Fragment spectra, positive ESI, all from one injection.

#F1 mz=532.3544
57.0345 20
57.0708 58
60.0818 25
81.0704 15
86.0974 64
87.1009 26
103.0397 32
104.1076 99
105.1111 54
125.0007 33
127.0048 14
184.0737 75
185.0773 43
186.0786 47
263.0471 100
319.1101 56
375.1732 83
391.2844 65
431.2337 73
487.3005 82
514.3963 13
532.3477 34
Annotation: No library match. Formula: undetermined. Losses from the precursor: C2H7N to 487.3005. By mass alone: 104.1076 C5H14NO+, 103.0397 C4H7O3+, 86.0974 C5H12N+, 81.0704 C6H9+, 57.0708 C4H9+. Often a marker: 104.1076 (choline); isomers are possible. Eluted at 1.6 min. CE 40.

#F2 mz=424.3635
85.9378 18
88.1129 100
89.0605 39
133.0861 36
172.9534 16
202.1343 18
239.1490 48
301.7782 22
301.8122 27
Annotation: Ion formula C22H50NO6+; adduct and structure open. Likely class: Organooxygen compounds. This scan alone may not settle the call. Eluted at 1.7 min. CE 40.

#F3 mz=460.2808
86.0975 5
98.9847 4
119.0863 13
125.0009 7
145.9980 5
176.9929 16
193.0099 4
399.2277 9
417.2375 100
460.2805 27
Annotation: Fragments: 176.9929 C3H7NaO5P+, 145.9980 C2H6NNaO3P+, 119.0863 C9H11+, 86.0975 C5H12N+. Ion formula C21H44NNaO6P+; adduct and structure open. Eluted at 1.8 min. CE 40.

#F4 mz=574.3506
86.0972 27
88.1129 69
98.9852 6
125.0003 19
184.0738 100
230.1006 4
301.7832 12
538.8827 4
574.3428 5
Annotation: Fragments: 184.0738 C5H15NO4P+, 125.0003 C2H6O4P+, 98.9852 H4O4P+, 88.1129 C5H14N+, 86.0972 C5H12N+. Best ion formula, uncertain: C29H53NO8P+. Eluted at 1.7 min. CE 40.

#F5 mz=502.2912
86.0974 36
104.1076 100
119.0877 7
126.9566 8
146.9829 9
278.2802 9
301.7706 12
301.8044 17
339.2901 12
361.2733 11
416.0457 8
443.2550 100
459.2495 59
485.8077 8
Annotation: Peaks explained: 443.2550 C21H41NaO6P+, 339.2901 C19H40NaO3+, 104.1076 C5H14NO+, 86.0974 C5H12N+. Likely the lipid LPE 18:1 (C23H46NO7P, [M+Na]+). The spectrum may be mixed. Eluted at 1.7 min. CE 40.

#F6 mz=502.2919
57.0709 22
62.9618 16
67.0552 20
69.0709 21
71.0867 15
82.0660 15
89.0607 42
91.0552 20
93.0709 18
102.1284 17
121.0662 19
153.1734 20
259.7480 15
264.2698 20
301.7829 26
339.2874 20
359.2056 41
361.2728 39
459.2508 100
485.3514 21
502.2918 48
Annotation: A weak lead: LPE 18:1, C23H46NO7P, [M+Na]+. This scan alone may not settle the call. Eluted at 1.7 min. CE 40.

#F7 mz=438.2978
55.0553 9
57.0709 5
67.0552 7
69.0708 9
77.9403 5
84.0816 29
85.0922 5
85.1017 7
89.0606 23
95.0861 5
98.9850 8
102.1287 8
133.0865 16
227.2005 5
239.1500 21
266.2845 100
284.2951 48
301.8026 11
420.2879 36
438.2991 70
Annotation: Main product ions: 98.9850 H4O4P+, 84.0816 C5H10N+, 69.0708 C5H9+, 55.0553 C4H7+. Ion formula C21H45NO6P+; adduct and structure open. Eluted at 1.7 min. CE 40.

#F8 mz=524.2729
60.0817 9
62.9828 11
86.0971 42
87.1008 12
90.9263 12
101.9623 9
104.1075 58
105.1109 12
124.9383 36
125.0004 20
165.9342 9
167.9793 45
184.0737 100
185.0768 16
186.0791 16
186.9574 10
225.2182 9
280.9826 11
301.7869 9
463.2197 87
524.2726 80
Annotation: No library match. Formula: undetermined. By mass alone: 104.1075 C5H14NO+, 86.0971 C5H12N+, 60.0817 C3H10N+. Often a marker: 104.1075 (choline); isomers are possible. The spectrum may be mixed. Eluted at 1.7 min. CE 40.

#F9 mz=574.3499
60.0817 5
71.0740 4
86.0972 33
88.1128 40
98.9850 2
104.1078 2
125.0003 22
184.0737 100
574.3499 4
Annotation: Peaks explained: 184.0737 C5H15NO4P+, 88.1128 C5H14N+. Best ion formula, uncertain: C29H53NO8P+. Eluted at 1.7 min. CE 40.

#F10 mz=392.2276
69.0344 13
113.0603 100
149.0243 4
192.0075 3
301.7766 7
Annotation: Tentatively C=C(C)C(=O)OCCOCCOCCOCCOCCOC(=O)C(=C)C or a related isomer (C18H30O8, [M+NH4]+). Eluted at 1.7 min. CE 40.
Ranked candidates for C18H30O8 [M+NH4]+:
0.37 C=C(C)C(=O)OCCOCCOCCOCCOCCOC(=O)C(=C)C
0.63 other

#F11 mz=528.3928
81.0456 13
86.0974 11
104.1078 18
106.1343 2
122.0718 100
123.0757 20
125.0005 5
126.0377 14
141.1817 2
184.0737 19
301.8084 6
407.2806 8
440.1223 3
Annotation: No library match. Formula: undetermined. By mass alone: 122.0718 C6H8N3+, 104.1078 C5H14NO+, 86.0974 C5H12N+, 81.0456 C4H5N2+. Often a marker: 104.1078 (choline); isomers are possible. The spectrum may be mixed. Eluted at 1.7 min. CE 40.

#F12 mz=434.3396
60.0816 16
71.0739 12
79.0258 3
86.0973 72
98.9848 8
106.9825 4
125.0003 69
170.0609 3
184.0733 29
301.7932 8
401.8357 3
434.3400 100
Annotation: Fragments: 125.0003 C2H6O4P+, 86.0973 C5H12N+, 60.0816 C3H10N+. Likely formula C23H48NO4P ([M+H]+, ion C23H49NO4P+). Likely class: Organonitrogen compounds. Eluted at 1.7 min. CE 40.
Ranked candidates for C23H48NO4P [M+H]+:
0.30 oleylphosphocholine, CCCCCCCCC=CCCCCCCCCOP(=O)([O-])OCC[N+](C)(C)C
0.70 other

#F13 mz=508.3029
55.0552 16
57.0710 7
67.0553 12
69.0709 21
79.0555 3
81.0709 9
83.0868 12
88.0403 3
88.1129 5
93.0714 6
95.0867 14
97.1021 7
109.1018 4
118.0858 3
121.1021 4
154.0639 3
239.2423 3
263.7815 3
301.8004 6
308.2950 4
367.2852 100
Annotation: Fragments: 95.0867 C7H11+, 83.0868 C6H11+, 69.0709 C5H9+, 55.0552 C4H7+. Ion formula C24H47NO8P+; adduct and structure open. Eluted at 1.8 min. CE 40.

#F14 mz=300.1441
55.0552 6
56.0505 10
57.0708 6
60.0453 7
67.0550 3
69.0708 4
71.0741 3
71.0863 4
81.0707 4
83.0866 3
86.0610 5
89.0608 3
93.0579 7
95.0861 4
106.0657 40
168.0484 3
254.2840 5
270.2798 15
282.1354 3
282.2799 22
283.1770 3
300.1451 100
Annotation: Best ion formula, uncertain: C14H22NO6+. This spectrum alone may not be enough to confirm it. The spectrum may be mixed. Eluted at 1.6 min. CE 40.
Ranked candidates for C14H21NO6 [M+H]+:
0.11 NCCc1ccc(OC2OC(CO)C(O)C(O)C2O)cc1 (in silico)
0.89 other

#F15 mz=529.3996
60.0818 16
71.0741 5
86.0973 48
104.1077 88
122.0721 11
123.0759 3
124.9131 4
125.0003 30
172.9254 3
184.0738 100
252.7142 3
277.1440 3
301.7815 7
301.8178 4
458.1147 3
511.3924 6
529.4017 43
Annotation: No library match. Formula: undetermined. By mass alone: 122.0721 C6H8N3+, 104.1077 C5H14NO+, 86.0973 C5H12N+. Often a marker: 104.1077 (choline); isomers are possible. Eluted at 1.8 min. CE 40.

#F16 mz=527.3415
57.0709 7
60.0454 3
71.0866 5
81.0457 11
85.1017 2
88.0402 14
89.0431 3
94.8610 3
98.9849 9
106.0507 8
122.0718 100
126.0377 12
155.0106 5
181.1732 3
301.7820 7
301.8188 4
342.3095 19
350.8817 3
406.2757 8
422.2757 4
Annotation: Peaks explained: 126.0377 C6H8NS+, 122.0718 C6H8N3+, 88.0402 C3H6NO2+. Best ion formula, uncertain: C30H47N4O2S+. Likely class: Diazines. The spectrum may be mixed. Eluted at 1.7 min. CE 40.
Ranked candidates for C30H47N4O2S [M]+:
0.12 CCCCCC=CCC=CCCCCCCCC(=O)OCCc1sc[n+](Cc2cnc(C)nc2N)c1C (in silico)
0.88 other

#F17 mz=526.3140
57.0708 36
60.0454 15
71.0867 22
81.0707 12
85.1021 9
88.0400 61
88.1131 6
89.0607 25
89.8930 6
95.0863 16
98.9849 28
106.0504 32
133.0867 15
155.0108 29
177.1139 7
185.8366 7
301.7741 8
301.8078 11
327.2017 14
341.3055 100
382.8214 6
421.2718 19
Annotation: Ion formula C24H49NO9P+; adduct and structure open. Eluted at 1.8 min. CE 40.

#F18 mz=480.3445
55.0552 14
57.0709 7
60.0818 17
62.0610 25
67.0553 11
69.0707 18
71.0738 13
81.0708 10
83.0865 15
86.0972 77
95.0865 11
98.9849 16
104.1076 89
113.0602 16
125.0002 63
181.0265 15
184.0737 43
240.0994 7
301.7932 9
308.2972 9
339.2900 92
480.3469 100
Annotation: Peaks explained: 125.0002 C2H6O4P+, 104.1076 C5H14NO+, 86.0972 C5H12N+. Ion formula C24H51NO6P+; adduct and structure open. Likely class: Glycerophospholipids. The spectrum may be mixed. Eluted at 1.7 min. CE 40.

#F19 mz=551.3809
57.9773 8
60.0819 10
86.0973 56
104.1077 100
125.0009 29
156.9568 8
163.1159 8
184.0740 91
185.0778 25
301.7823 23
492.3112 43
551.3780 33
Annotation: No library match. Formula: undetermined. Losses from the precursor: C3H9N to 492.3112. By mass alone: 104.1077 C5H14NO+, 86.0973 C5H12N+. Often a marker: 104.1077 (choline); isomers are possible. Eluted at 1.7 min. CE 40.

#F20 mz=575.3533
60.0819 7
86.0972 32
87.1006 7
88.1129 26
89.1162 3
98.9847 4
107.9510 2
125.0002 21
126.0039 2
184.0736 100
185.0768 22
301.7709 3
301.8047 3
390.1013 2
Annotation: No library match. Formula: undetermined. By mass alone: 88.1129 C5H14N+, 86.0972 C5H12N+. Eluted at 1.7 min. CE 40.

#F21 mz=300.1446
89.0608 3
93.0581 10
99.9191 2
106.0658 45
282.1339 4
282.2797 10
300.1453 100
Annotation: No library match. Candidate ion formulas, none certain: C14H22NO6+ (55% of fragment height). If right, neutral C14H21NO6, [M+H]+. Assuming C14H22NO6+: fragment formulas: 106.0658 C7H8N+, 89.0608 C4H9O2+. Eluted at 1.7 min. CE 40.

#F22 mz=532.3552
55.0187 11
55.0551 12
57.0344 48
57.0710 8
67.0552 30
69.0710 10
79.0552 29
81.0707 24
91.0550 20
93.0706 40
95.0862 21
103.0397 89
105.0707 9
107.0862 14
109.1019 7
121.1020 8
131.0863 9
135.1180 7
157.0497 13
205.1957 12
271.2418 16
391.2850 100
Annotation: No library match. Formula: undetermined. By mass alone: 107.0862 C8H11+, 103.0397 C4H7O3+, 95.0862 C7H11+, 93.0706 C7H9+, 91.0550 C7H7+, 81.0707 C6H9+, 79.0552 C6H7+, 67.0552 C5H7+. Often a marker: 91.0550 (benzyl or tropylium); isomers are possible. The spectrum may be mixed. Eluted at 1.7 min. CE 40.

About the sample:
Sample origin: Homo sapiens; Rickettsia parkeri
MS platform: Thermo Q Exactive HF hybrid Orbitrap
Strain: A549
Time: 4 days
Treatment: Rickettsia parkeri infection
Material: A549 cells
Study: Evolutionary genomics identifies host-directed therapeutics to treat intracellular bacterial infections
